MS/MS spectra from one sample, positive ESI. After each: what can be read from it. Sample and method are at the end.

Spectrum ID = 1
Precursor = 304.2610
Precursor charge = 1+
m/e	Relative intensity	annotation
67.0549	0.09	C5H7+
81.0703	0.12	C6H9+
88.0759	0.21	C4H10NO+
90.9771	0.22
91.0547	0.15	C7H7+
95.0496	0.11	C6H7O+
109.0652	0.12	C7H9O+
216.7994	0.24
256.2627	0.34
304.2623	1.00	C18H35NNaO+ (precursor)
Ion formula C18H35NNaO+; adduct and structure open. This ion alone may not settle the call. RT 7.1 min. Energy setting: 40.

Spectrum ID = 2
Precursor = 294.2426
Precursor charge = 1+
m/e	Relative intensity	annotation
67.0549	0.30	C5H7+
81.0706	0.39	C6H9+
90.9771	1.00
93.0704	0.29	C7H9+
95.0861	0.28	C7H11+
120.0809	0.33	C8H10N+
121.1014	0.27	C9H13+
158.9642	0.56
216.9703	0.44
277.2160	0.92	C18H29O2+
Tentative composition C18H32NO2+. The spectrum may be mixed. RT 7.1 min. Energy setting: 40.

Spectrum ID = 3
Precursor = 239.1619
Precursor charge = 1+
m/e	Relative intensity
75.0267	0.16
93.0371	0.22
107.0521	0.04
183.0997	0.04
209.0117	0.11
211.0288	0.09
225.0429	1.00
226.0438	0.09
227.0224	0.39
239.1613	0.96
Reads as siloxane background ion. RT 7.0 min. Energy setting: 40.

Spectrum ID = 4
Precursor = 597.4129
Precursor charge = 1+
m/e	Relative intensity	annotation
64.9779	0.09
67.0547	0.09	C5H7+
79.0546	0.06	C6H7+
81.0702	0.07	C6H9+
90.9771	0.04
93.0701	0.06	C7H9+
95.0858	0.09	C7H11+
107.0858	0.03	C8H11+
300.9662	0.06
597.4105	1.00	C35H58NaO6+ (precursor)
[M+Na]+ of C35H58O6; a weak lead is Stigmasterol glucoside, CCC(C=CC(C)C1CCC2C3CC=C4CC(OC5OC(CO)C(O)C(O)C5O)CCC4(C)C3CCC12C)C(C)C or something close to it. RT 7.1 min. Energy setting: 40.
Ranked candidates for C35H58O6 [M+Na]+: Stigmasterol glucoside, CCC(C=CC(C)C1CCC2C3CC=C4CC(OC5OC(CO)C(O)C(O)C5O)CCC4(C)C3CCC12C)C(C)C 0.37; not listed 0.63

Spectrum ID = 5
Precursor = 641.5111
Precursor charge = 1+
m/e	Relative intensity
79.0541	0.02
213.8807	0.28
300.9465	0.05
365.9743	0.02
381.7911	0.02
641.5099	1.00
Reads as inorganic or metal-containing ion. RT 7.1 min. Energy setting: 40.

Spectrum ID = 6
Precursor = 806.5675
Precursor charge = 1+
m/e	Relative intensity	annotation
67.0548	0.28	C5H7+
69.0705	0.16	C5H9+
81.0703	0.26	C6H9+
86.0968	0.67	C5H12N+
95.0858	0.26	C7H11+
146.9818	1.00	C2H5NaO4P+
300.9736	0.42
623.4982	0.53
747.4925	0.60	C41H73NaO8P+
806.5665	0.63	C44H82NNaO8P+ (precursor)
Likely formula C44H82NO8P ([M+Na]+, ion C44H82NNaO8P+). RT 7.1 min. Energy setting: 40.

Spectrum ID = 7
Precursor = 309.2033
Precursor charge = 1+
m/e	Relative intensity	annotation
69.0704	0.10	C5H9+
70.0406	0.13
81.0704	0.10	C6H9+
83.0862	0.05	C6H11+
95.0859	0.08	C7H11+
277.1785	0.08	C15H26NaO3+
277.2157	0.06
291.1945	0.07	C16H28NaO3+
300.9457	0.05
309.2054	1.00	C16H30NaO4+ (precursor)
Tentative composition C16H30NaO4+. The call may need more than this one scan. RT 7.1 min. Energy setting: 40.

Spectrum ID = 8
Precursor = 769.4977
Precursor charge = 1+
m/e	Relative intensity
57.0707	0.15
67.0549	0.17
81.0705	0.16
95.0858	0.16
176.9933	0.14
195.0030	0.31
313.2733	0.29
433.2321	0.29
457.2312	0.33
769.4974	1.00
Low-mass fragments fit 95.0858 C7H11+, 81.0705 C6H9+, 67.0549 C5H7+, 57.0707 C4H9+. Formula: undetermined. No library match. RT 7.1 min. Energy setting: 40.

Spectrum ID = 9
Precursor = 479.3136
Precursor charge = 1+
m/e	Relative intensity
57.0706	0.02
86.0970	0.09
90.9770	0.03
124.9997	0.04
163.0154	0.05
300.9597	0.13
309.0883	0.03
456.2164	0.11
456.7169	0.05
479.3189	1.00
Low-mass fragments fit 86.0970 C5H12N+, 57.0706 C4H9+. Possible markers: 86.0970 (leucine or isoleucine immonium). Formula: undetermined. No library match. The spectrum may be mixed. RT 7.1 min. Energy setting: 40.

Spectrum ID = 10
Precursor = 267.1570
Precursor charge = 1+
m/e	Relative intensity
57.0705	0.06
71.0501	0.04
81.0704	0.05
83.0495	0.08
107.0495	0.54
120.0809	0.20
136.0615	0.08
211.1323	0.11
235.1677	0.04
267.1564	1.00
Low-mass fragments fit 120.0809 C8H10N+, 83.0495 C5H7O+, 81.0704 C6H9+, 71.0501 C4H7O+, 57.0705 C4H9+. Possible markers: 120.0809 (phenylalanine immonium). Formula: undetermined. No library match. The spectrum may be mixed. RT 7.1 min. Energy setting: 40.

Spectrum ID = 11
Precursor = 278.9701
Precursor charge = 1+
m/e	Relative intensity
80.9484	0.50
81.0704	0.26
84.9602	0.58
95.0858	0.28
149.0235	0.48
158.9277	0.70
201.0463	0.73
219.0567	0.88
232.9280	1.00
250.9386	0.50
Precursor loses C2H4 to 250.9386, C2H6O to 232.9280. Formula: undetermined. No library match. The spectrum may be mixed. RT 7.1 min. Energy setting: 40.

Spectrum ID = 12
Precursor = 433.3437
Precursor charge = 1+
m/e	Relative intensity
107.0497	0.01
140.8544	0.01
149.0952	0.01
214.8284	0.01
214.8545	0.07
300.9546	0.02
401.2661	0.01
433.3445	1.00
Tentative composition C29H46NaO+. This ion alone may not settle the call. RT 7.1 min. Energy setting: 40.

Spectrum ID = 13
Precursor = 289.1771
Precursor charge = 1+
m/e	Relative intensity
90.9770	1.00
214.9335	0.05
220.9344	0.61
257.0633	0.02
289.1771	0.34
Tentative composition C16H26NaO3+. This ion alone may not settle the call. Much of the strong signal is not assigned to this ion. The spectrum may be mixed. RT 7.1 min. Energy setting: 40.

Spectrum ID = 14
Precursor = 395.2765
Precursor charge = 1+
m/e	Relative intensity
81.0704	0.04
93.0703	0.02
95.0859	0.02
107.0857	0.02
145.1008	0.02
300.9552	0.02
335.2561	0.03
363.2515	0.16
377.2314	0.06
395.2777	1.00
Precursor loses CH4O to 363.2515, C2H4O2 to 335.2561. Low-mass fragments fit 145.1008 C11H13+, 107.0857 C8H11+, 95.0859 C7H11+, 93.0703 C7H9+, 81.0704 C6H9+. Formula: undetermined. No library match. RT 7.1 min. Energy setting: 40.

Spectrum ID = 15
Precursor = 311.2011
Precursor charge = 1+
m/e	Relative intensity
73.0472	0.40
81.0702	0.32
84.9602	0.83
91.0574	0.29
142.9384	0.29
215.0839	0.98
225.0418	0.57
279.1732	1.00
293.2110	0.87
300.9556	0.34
Tentative composition C21H27O2+. The call may need more than this one scan. The spectrum may be mixed. RT 7.0 min. Energy setting: 40.

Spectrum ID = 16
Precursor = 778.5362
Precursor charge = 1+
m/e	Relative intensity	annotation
86.0969	0.36	C5H12N+
125.0000	0.17	C2H6O4P+
136.9311	0.26
146.9816	0.19
154.9416	0.31
184.0734	1.00	C5H15NO4P+
210.9676	0.14
455.1866	0.14
473.1976	0.32
595.4684	0.15	C32H68O7P+
Likely formula C44H76NO8P ([M+H]+, ion C44H77NO8P+). This scan alone may not settle the call. RT 7.1 min. Energy setting: 40.

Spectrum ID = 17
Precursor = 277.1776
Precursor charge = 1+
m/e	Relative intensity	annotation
57.0707	0.13	C4H9+
67.0549	0.19	C5H7+
79.0547	0.22	C6H7+
81.0704	0.25	C6H9+
93.0704	0.37	C7H9+
95.0860	0.20	C7H11+
107.0860	0.23	C8H11+
121.1012	0.20	C9H13+
135.1164	0.18	C10H15+
277.1780	1.00	C15H26NaO3+ (precursor)
Tentative composition C15H26NaO3+. This scan alone may not settle the call. The spectrum may be mixed. RT 7.1 min. Energy setting: 40.

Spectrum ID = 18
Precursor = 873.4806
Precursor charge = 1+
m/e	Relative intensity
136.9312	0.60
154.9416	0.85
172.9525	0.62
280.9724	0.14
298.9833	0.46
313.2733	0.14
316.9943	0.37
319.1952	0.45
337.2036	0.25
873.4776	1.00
Formula: undetermined. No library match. RT 7.1 min. Energy setting: 40.

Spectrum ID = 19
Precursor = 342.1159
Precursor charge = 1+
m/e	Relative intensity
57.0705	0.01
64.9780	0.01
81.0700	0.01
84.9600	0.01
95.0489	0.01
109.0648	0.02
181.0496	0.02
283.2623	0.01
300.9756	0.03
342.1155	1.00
Low-mass fragments fit 81.0700 C6H9+, 57.0705 C4H9+. Formula: undetermined. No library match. RT 7.0 min. Energy setting: 40.

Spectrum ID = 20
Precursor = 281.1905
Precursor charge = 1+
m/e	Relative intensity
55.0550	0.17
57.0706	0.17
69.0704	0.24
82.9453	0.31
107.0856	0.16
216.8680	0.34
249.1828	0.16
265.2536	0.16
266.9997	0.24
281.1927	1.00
Low-mass fragments fit 107.0856 C8H11+, 69.0704 C5H9+, 57.0706 C4H9+, 55.0550 C4H7+. Formula: undetermined. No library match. The spectrum may be mixed. RT 7.0 min. Energy setting: 40.

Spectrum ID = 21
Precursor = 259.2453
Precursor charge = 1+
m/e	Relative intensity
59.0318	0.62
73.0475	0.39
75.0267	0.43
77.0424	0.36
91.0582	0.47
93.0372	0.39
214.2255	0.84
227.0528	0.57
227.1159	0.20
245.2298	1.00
Precursor loses CH3NO to 214.2255. Formula: undetermined. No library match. The spectrum may be mixed. RT 7.1 min. Energy setting: 40.

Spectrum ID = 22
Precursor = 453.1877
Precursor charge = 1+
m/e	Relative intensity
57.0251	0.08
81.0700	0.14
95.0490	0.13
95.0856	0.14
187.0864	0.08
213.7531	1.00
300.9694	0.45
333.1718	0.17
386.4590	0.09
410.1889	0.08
Low-mass fragments fit 95.0856 C7H11+, 81.0700 C6H9+. Formula: undetermined. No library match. The spectrum may be mixed. RT 7.1 min. Energy setting: 40.

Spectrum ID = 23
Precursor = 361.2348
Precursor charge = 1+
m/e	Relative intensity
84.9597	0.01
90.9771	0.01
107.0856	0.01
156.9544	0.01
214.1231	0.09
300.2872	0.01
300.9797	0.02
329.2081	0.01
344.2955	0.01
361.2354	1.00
Tentative composition C20H34NaO4+. This scan alone may not settle the call. RT 7.1 min. Energy setting: 40.

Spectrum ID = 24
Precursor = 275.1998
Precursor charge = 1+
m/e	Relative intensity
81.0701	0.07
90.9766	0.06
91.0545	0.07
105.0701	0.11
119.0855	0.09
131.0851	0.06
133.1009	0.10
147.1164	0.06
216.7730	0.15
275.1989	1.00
Low-mass fragments fit 147.1164 C11H15+, 133.1009 C10H13+, 131.0851 C10H11+, 119.0855 C9H11+, 105.0701 C8H9+, 91.0545 C7H7+, 81.0701 C6H9+. Possible markers: 91.0545 (benzyl or tropylium). Formula: undetermined. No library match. The spectrum may be mixed. RT 7.1 min. Energy setting: 40.

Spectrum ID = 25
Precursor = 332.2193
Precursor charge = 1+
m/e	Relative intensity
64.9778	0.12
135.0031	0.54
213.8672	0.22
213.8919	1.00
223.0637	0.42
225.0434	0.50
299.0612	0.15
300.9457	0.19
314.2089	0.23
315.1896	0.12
Reads as metal adduct ion. RT 7.1 min. Energy setting: 40.

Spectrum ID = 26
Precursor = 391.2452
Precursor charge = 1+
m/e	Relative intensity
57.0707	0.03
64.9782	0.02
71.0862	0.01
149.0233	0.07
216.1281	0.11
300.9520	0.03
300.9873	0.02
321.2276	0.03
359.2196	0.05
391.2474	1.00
Tentative composition C21H36NaO5+. This scan alone may not settle the call. RT 7.1 min. Energy setting: 40.

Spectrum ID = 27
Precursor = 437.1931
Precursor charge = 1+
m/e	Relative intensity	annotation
300.9660	0.02
303.1207	0.02	C15H20NaO5+
437.1929	1.00	C24H30NaO6+ (precursor)
Tentative composition C24H30NaO6+. This scan alone may not settle the call. RT 7.1 min. Energy setting: 40.
Ranked candidates for C24H30O6 [M+Na]+: CCc1ccc(C2OC3COC(c4ccc(CC)cc4)OC3C(C(O)CO)O2)cc1 0.06; Eplerenone, COC(=O)C1CC2=CC(=O)CCC2(C)C23OC2CC2(C)C(CCC24CCC(=O)O4)C13 0.03; Dimethyldibenzylidene sorbitol, Cc1ccc(C2OC3COC(c4ccc(C)c(C)c4)OC3C(C(O)CO)O2)cc1C 0.03; not listed 0.88

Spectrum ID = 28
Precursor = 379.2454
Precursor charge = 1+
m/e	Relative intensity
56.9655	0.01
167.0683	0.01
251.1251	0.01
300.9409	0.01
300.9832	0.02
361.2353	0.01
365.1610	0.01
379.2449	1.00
Likely formula C20H36O5 ([M+Na]+, ion C20H36NaO5+). RT 7.1 min. Energy setting: 40.

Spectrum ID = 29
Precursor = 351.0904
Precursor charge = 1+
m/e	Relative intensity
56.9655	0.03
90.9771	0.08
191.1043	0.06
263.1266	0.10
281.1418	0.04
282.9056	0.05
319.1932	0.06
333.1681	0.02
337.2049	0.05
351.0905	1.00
Formula: undetermined. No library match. RT 7.1 min. Energy setting: 40.

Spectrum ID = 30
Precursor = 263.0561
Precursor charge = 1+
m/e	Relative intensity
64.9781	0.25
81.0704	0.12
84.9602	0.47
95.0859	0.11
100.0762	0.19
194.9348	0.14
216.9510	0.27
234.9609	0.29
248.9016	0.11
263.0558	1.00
Low-mass fragments fit 100.0762 C5H10NO+. Formula: undetermined. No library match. The spectrum may be mixed. RT 7.0 min. Energy setting: 40.

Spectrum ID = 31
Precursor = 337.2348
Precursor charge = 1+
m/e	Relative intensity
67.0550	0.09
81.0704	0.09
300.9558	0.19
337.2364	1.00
Ion formula C18H34NaO4+; adduct and structure open. This ion alone may not settle the call. The spectrum may be mixed. RT 7.1 min. Energy setting: 40.

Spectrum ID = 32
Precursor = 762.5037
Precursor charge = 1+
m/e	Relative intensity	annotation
81.0703	0.06	C6H9+
86.0968	0.09	C5H12N+
120.9662	0.09
124.9999	0.10
184.0733	0.43
185.0769	0.10
195.0024	0.09	C3H9NaO6P+
337.2745	0.07	C21H37O3+
457.2320	1.00	C21H39NaO7P+
458.2358	0.06
Tentative composition C41H74NNaO8P+. RT 7.1 min. Energy setting: 40.
Ranked candidates for C41H74NO8P [M+Na]+: LNAPE 18:2/N-18:2, CCCCCC=CCC=CCCCCCCCC(=O)NCCOP(=O)(O)OCC(O)COC(=O)CCCCCCCC=CCC=CCCCCC 0.30; not listed 0.70

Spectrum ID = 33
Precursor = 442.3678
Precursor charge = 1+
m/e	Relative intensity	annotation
81.0703	0.03	C6H9+
90.9770	0.04
216.1852	0.12
226.1596	0.04	C16H20N+
258.1852	0.06	C17H24NO+
300.9571	0.03
374.2335	0.14
424.3570	0.36	C29H46NO+
425.3611	0.04
442.3673	1.00	C29H48NO2+ (precursor)
Tentative composition C29H48NO2+. RT 7.1 min. Energy setting: 40.

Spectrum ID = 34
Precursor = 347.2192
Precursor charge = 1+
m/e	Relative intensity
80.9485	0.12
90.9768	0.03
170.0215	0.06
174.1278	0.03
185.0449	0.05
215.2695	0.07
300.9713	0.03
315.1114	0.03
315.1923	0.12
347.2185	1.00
Ion formula C19H32NaO4+; adduct and structure open. This ion alone may not settle the call. The spectrum may be mixed. RT 7.1 min. Energy setting: 40.

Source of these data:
Organism: Triticum aestivum
MS platform: Thermo Q Exactive HF-X Orbitrap
Run details: material: grain; strain: Zhengmai 7698; method: positive polarity, C18; extract: 80% methanol; sample source: wheat grains; cultivar: ZM7698
Title: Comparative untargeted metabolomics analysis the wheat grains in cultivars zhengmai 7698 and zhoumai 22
